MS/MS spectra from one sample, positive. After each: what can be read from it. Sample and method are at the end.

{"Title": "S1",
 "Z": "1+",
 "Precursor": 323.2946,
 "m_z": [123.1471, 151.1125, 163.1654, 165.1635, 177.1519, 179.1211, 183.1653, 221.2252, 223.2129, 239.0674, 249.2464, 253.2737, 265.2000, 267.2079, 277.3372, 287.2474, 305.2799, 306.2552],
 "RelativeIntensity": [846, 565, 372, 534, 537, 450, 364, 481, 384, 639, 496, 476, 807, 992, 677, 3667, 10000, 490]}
Tentative composition C21H39O2+. Observed at 19.5 min.

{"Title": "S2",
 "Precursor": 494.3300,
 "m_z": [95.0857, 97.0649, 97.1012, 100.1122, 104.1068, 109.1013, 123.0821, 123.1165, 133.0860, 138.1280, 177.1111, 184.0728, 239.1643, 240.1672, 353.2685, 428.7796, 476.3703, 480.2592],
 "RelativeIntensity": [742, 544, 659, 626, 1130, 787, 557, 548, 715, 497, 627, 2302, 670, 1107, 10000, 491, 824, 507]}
Small ions: 123.1165 C9H15+, 109.1013 C8H13+, 104.1068 C5H14NO+, 100.1122 C6H14N+, 97.1012 C7H13+, 97.0649 C6H9O+, 95.0857 C7H11+. Candidate ion formulas, none certain: C28H48NO4S+ 0.23. Observed at 19.5 min.

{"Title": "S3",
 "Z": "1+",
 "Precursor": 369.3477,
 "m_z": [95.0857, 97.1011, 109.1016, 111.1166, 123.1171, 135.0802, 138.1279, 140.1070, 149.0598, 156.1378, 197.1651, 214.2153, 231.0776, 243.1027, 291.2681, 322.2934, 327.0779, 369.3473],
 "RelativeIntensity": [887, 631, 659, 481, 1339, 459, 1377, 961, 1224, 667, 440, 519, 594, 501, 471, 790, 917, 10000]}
Small ions: 138.1279 C9H16N+, 123.1171 C9H15+, 111.1166 C8H15+, 109.1016 C8H13+, 97.1011 C7H13+, 95.0857 C7H11+. Candidate ion formulas, none certain: C22H45N2O2+ 0.26. Observed at 19.6 min.

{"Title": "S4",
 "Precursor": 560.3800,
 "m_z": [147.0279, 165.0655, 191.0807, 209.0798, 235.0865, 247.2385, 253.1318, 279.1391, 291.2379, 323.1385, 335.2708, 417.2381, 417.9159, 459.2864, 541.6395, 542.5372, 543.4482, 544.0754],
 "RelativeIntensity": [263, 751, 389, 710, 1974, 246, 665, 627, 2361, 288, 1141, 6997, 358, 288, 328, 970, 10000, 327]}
Tentative composition C29H54NO9+. This scan alone may not settle the call. Some main peaks are unassigned, so the spectrum may be mixed. Observed at 19.6 min.

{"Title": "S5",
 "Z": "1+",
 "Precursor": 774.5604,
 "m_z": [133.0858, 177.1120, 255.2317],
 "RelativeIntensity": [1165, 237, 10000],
 "ann": ["C6H13O3+", "", "C16H31O2+"]}
Tentatively CCCCCCCCCCCCCC(=O)OCCOCCOCCOCCOCCOCCOCCOCCOCCOCCOCCOCCO or a related isomer (C38H76O14, [M+NH4]+). Confidence 0.51. Observed at 19.7 min.
Ranked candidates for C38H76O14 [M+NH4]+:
- CCCCCCCCCCCCCC(=O)OCCOCCOCCOCCOCCOCCOCCOCCOCCOCCOCCOCCO, p=0.51
- not listed, p=0.49

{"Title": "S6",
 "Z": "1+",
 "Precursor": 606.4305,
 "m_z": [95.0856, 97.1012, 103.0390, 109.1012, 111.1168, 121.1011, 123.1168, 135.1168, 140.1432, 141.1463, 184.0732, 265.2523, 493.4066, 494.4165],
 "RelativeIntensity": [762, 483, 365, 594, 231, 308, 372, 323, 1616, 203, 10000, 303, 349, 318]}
Small ions: 140.1432 C9H18N+, 109.1012 C8H13+, 95.0856 C7H11+. Observed at 19.7 min.

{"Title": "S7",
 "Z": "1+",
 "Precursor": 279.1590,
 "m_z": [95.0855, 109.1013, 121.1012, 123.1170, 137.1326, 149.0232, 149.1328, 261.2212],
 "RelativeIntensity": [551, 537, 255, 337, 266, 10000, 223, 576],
 "ann": ["C7H11+", "C8H13+", "", "", "", "C8H5O3+", "", ""]}
Tentatively Dibutyl phthalate, CCCCOC(=O)c1ccccc1C(=O)OCCCC or a related isomer (C16H22O4, [M+H]+). Class: Benzene and substituted derivatives. Confidence 0.50. Observed at 19.9 min.
Ranked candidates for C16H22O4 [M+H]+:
- Dibutyl phthalate, CCCCOC(=O)c1ccccc1C(=O)OCCCC, p=0.50
- Diisobutyl phthalate, CC(C)COC(=O)c1ccccc1C(=O)OCC(C)C, p=0.07
- MEHP, CCCCC(CC)COC(=O)c1ccccc1C(=O)O, p=0.05
- not listed, p=0.38

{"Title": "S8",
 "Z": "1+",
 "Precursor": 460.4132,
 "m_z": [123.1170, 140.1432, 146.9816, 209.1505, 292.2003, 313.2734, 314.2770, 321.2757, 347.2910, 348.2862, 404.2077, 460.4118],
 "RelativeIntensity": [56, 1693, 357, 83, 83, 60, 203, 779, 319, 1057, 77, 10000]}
Tentative composition C30H54NO2+. This scan alone may not settle the call. Observed at 19.9 min.

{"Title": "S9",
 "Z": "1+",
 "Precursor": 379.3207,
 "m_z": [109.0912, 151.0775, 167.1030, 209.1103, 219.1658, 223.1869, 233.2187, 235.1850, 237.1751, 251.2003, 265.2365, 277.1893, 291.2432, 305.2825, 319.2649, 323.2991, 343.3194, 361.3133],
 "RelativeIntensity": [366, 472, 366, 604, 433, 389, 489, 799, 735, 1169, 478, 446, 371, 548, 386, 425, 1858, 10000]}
Tentative composition C24H43O3+. Observed at 20.0 min.

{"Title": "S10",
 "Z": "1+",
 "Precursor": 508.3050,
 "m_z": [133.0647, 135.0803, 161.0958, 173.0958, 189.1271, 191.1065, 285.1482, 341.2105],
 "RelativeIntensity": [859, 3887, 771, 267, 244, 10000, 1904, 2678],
 "ann": ["C9H9O+", "C9H11O+", "C11H13O+", "", "", "C12H15O2+", "C18H21O3+", "C22H29O3+"]}
[M+NH4]+ of C31H38O5; best candidate, uncertain: CC(C)(C)c1ccc(OCC(O)COc2ccc(C(C)(C)c3ccc(OCC4CO4)cc3)cc2)cc1. Class: Benzene and substituted derivatives. Confidence 0.53. Observed at 20.0 min.
Ranked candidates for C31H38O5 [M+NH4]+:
- CC(C)(C)c1ccc(OCC(O)COc2ccc(C(C)(C)c3ccc(OCC4CO4)cc3)cc2)cc1, p=0.53
- CCC(C)c1ccc(OCC(O)COc2ccc(C(C)(C)c3ccc(OCC4CO4)cc3)cc2)cc1 (in silico), p=0.03
- not listed, p=0.44

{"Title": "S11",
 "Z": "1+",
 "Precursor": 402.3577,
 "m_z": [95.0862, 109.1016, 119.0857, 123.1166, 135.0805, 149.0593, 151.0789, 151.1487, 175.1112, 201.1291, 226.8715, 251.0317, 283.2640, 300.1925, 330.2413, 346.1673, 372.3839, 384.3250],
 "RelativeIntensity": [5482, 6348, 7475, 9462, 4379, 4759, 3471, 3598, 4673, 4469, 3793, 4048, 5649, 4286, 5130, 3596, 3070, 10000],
 "ann": ["C7H11+", "C8H13+", "C9H11+", "C9H15+", "C9H11O+", "", "", "C11H19+", "C12H15O+", "", "", "", "C18H35O2+", "", "", "", "", ""]}
Tentative composition C23H48NO4+. This scan alone may not settle the call. Confidence 0.64. Observed at 20.1 min.

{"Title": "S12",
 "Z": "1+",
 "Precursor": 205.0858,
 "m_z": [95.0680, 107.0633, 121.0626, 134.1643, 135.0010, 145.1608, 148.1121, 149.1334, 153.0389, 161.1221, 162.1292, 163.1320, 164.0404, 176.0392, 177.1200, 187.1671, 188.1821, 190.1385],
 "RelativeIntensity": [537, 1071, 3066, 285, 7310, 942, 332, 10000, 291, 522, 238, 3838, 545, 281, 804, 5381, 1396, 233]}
The ion is C12H13O3+. This scan alone may not settle the call. Some main peaks are unassigned, so the spectrum may be mixed. Observed at 20.2 min.

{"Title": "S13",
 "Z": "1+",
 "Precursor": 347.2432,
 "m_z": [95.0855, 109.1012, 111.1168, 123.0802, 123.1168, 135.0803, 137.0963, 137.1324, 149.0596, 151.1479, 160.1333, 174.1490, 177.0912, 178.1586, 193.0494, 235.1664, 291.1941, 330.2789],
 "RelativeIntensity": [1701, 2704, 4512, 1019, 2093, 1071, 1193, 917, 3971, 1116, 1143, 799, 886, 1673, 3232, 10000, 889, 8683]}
Small ions: 160.1333 C8H18NO2+, 151.1479 C11H19+, 137.1324 C10H17+, 137.0963 C9H13O+, 123.1168 C9H15+, 111.1168 C8H15+, 109.1012 C8H13+, 95.0855 C7H11+. Observed at 20.2 min.

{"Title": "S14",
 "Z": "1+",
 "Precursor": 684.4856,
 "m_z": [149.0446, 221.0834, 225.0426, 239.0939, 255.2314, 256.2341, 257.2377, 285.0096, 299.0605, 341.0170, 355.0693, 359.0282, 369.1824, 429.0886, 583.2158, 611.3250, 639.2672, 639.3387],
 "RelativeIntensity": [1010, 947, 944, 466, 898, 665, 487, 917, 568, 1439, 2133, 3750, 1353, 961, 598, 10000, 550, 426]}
Reads as siloxane background ion. Confidence 0.95. Observed at 20.4 min.

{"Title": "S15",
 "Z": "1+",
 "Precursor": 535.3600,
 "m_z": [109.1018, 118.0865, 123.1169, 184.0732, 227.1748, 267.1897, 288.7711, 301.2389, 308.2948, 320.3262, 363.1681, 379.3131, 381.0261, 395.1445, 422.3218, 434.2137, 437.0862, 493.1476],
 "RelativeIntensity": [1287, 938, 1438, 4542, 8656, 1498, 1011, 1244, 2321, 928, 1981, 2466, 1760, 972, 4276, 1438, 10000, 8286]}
Small ions: 123.1169 C9H15+, 118.0865 C5H12NO2+, 109.1018 C8H13+. Observed at 20.4 min.

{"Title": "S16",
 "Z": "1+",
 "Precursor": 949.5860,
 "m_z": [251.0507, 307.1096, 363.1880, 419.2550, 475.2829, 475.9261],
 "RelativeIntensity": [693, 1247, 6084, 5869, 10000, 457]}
Tentative composition C56H87O8P2+. This scan alone may not settle the call. Observed at 20.4 min.

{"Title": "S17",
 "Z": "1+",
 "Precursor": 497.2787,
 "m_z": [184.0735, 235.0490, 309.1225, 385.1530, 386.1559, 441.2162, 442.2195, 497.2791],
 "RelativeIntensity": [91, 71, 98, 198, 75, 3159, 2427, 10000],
 "ann": ["", "", "", "C20H27NaO4P+", "", "C24H35NaO4P+ (loss of C4H8)", "", "C28H43NaO4P+ precursor"]}
[M+Na]+ of C28H43O4P; best candidate, uncertain: bis(2,4-ditert-butylphenyl) hydrogen phosphate, CC(C)(C)c1ccc(OP(=O)(O)Oc2ccc(C(C)(C)C)cc2C(C)(C)C)c(C(C)(C)C)c1. Class: Organic phosphoric acids and derivatives. Another ion of the same compound would help confirm this. Confidence 0.54. Observed at 20.5 min.

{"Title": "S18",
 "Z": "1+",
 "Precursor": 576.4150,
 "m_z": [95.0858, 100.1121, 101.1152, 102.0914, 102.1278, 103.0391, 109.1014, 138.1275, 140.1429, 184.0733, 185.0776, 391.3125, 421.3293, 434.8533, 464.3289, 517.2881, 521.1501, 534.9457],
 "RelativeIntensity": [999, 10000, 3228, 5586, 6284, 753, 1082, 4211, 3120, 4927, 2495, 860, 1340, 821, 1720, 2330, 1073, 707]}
Small ions: 140.1429 C9H18N+, 138.1275 C9H16N+, 109.1014 C8H13+, 103.0391 C4H7O3+, 102.1278 C6H16N+, 100.1121 C6H14N+, 95.0858 C7H11+. Observed at 20.6 min.

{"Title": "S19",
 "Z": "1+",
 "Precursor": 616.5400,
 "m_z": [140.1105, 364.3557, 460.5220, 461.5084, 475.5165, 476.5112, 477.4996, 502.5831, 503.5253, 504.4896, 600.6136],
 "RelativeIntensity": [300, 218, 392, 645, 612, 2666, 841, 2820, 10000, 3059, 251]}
Reads as inorganic or metal-containing ion. Confidence 0.80. Observed at 20.7 min.

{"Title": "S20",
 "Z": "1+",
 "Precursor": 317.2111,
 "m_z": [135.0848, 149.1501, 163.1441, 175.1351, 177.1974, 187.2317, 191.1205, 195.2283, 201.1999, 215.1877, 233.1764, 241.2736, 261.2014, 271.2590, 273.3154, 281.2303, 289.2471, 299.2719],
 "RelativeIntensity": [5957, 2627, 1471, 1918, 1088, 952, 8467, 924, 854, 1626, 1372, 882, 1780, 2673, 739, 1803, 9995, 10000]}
The ion is C20H29O3+. This scan alone may not settle the call. Some main peaks are unassigned, so the spectrum may be mixed. Observed at 20.7 min.

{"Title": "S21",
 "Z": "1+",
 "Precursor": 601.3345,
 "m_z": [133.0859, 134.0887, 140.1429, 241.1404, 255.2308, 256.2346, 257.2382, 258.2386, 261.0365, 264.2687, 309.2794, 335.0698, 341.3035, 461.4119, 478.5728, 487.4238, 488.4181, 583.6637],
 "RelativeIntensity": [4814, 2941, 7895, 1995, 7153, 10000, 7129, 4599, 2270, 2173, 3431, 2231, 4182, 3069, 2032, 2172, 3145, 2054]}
Tentative composition C27H54O12P+. Observed at 20.8 min.

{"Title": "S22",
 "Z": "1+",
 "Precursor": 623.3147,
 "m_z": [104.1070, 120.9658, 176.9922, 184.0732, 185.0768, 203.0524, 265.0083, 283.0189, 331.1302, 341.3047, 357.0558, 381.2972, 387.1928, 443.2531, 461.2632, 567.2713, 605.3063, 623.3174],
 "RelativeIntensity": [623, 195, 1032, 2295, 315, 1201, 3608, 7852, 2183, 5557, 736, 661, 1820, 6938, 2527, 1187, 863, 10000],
 "ann": ["", "", "C3H7NaO5P+", "C9H12O4+•", "", "C6H12NaO6+", "C6H11NaO8P+", "C6H13NaO9P+", "", "C21H41O3+", "", "C21H42NaO4+", "C17H33NaO6P+", "C21H41NaO6P+", "C21H43NaO7P+", "", "C27H51NaO11P+ (loss of H2O)", "C27H53NaO12P+ precursor"]}
Probably LPI 18:0, C27H53O12P, as [M+Na]+. Confidence 0.73. Observed at 20.9 min.

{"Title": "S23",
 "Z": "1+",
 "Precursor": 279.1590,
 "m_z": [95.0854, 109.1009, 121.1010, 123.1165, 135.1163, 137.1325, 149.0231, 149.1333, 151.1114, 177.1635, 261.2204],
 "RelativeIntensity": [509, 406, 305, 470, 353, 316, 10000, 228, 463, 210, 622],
 "ann": ["C7H11+", "C8H13+", "", "C9H15+", "", "", "C8H5O3+", "", "C10H15O+", "", ""]}
C16H23O4+; most likely C16H22O4 as [M+H]+. No structure assigned. Class: Benzene and substituted derivatives. Confidence 0.95. Observed at 21.0 min.
Ranked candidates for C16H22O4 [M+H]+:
- Dibutyl phthalate, CCCCOC(=O)c1ccccc1C(=O)OCCCC, p=0.30
- Diisobutyl phthalate, CC(C)COC(=O)c1ccccc1C(=O)OCC(C)C, p=0.07
- MEHP, CCCCC(CC)COC(=O)c1ccccc1C(=O)O, p=0.05
- not listed, p=0.58

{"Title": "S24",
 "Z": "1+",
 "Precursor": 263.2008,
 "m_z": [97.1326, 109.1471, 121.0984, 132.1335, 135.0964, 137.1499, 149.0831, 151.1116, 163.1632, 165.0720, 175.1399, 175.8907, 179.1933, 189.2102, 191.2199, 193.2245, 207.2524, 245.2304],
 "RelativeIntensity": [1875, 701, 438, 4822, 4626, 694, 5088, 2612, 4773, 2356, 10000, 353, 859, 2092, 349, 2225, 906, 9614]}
The ion is C17H27O2+. This scan alone may not settle the call. Some main peaks are unassigned, so the spectrum may be mixed. Observed at 21.1 min.

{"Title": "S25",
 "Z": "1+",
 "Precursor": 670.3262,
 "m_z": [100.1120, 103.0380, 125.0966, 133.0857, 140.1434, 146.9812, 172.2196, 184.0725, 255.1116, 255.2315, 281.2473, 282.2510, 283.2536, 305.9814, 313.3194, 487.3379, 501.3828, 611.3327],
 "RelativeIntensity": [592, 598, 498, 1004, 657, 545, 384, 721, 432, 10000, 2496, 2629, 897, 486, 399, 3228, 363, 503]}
Small ions: 140.1434 C9H18N+, 103.0380 C4H7O3+, 100.1120 C6H14N+. Observed at 21.2 min.

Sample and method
Species: Homo sapiens
Instrument: LTQ Orbitrap Velos
Study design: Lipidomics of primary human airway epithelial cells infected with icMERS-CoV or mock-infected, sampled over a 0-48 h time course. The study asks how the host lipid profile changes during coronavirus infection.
Run details: method: lipidomics LC-MS/MS positive mode, HSS T3 column, LTQ Orbitrap Velos; material: primary human airway epithelial cells; time: 36 h; treatment: mock infection
Data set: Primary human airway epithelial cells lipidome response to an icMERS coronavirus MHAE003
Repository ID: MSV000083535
